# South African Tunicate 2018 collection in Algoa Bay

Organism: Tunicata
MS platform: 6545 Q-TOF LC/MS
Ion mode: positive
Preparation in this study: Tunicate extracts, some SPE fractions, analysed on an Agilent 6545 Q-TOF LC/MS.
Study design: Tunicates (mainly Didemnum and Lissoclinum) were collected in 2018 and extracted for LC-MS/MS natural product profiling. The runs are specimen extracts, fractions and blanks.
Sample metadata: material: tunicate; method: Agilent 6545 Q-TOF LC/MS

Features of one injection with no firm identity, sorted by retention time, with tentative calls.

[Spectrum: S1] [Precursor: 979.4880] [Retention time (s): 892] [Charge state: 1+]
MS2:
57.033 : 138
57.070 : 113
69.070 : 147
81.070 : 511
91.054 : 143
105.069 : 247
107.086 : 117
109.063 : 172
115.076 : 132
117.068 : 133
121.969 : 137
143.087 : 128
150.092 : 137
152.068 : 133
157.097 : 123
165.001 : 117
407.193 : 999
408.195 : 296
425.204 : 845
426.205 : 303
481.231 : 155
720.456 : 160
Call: Ion formula probably C48H76NaO19+. A better scan would help confirm this.

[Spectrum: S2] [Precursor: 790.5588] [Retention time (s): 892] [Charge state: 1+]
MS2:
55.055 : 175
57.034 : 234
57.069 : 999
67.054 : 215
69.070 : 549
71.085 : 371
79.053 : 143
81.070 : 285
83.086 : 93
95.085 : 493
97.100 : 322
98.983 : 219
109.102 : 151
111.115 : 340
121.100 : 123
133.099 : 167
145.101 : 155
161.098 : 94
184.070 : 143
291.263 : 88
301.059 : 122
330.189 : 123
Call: Ion formula probably C42H81NO10P+.
Peak assignments: m/z 55.055 C4H7+; m/z 57.034 C3H5O+; m/z 57.069 C4H9+; m/z 67.054 C5H7+; m/z 69.070 C5H9+; m/z 71.085 C5H11+; m/z 79.053 C6H7+; m/z 81.070 C6H9+; m/z 83.086 C6H11+; m/z 95.085 C7H11+; m/z 98.983 H4O4P+; m/z 145.101 C11H13+; m/z 330.189 C16H28NO6+

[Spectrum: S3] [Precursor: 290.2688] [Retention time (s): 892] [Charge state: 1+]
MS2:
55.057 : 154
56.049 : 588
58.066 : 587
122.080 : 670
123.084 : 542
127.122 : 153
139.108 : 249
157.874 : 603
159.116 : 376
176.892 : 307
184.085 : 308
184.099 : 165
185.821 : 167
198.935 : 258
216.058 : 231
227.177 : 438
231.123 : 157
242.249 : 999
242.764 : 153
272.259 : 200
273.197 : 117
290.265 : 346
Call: Ion formula probably C16H36NO3+. Much of the strong signal is not assigned to this ion.
